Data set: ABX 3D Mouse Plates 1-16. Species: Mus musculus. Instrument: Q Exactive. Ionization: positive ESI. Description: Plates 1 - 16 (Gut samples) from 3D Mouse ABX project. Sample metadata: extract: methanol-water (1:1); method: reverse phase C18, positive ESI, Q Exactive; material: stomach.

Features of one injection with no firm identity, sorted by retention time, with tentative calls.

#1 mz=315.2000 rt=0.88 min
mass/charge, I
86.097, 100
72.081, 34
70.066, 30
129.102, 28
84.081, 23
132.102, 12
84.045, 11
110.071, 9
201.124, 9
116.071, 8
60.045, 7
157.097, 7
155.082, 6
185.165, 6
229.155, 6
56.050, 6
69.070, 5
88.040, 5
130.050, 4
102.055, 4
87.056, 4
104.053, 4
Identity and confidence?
Small ions: 132.102 C6H14NO2+, 116.071 C5H10NO2+, 110.071 C5H8N3+, 86.097 C5H12N+, 84.081 C5H10N+, 84.045 C4H6NO+, 72.081 C4H10N+, 70.066 C4H8N+, 69.070 C5H9+, 60.045 C2H6NO+, 56.050 C3H6N+. Commonly read as 86.097 (leucine or isoleucine immonium), 84.081 (lysine or pipecolate immonium), 70.066 (proline immonium), though other structures fit. No confident formula. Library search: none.

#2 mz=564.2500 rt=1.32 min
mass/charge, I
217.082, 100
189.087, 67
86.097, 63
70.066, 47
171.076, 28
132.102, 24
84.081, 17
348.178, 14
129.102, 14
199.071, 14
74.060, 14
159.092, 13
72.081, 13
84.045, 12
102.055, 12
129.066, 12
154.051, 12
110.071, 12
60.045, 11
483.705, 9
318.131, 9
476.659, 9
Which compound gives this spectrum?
Likely formula C22H37N5O12 ([M+H]+, ion C22H38N5O12+). (p = 0.83).
Assigned peaks: m/z 318.131 C12H20N3O7+; m/z 217.082 C8H13N2O5+; m/z 199.071 C8H11N2O4+; m/z 189.087 C7H13N2O4+; m/z 171.076 C7H11N2O3+; m/z 159.092 C10H11N2+; m/z 154.051 C7H8NO3+; m/z 132.102 C6H14NO2+; m/z 129.066 C5H9N2O2+; m/z 110.071 C5H8N3+; m/z 102.055 C4H8NO2+; m/z 86.097 C5H12N+; m/z 84.081 C5H10N+; m/z 84.045 C4H6NO+; m/z 74.060 C3H8NO+; m/z 72.081 C4H10N+; m/z 70.066 C4H8N+; m/z 60.045 C2H6NO+

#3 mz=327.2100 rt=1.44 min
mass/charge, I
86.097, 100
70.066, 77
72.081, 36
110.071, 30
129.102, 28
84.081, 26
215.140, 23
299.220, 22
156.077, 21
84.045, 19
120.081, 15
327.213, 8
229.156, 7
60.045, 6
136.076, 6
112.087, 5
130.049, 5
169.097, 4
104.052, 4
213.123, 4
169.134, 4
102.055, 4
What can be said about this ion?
Small ions: 136.076 C8H10NO+, 120.081 C8H10N+, 112.087 C5H10N3+, 110.071 C5H8N3+, 86.097 C5H12N+, 84.081 C5H10N+, 84.045 C4H6NO+, 72.081 C4H10N+, 70.066 C4H8N+, 60.045 C2H6NO+. Commonly read as 120.081 (phenylalanine immonium), 110.071 (histidine immonium), 86.097 (leucine or isoleucine immonium), though other structures fit. Formula candidates: C17H31N2O2S+, score 0.31. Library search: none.
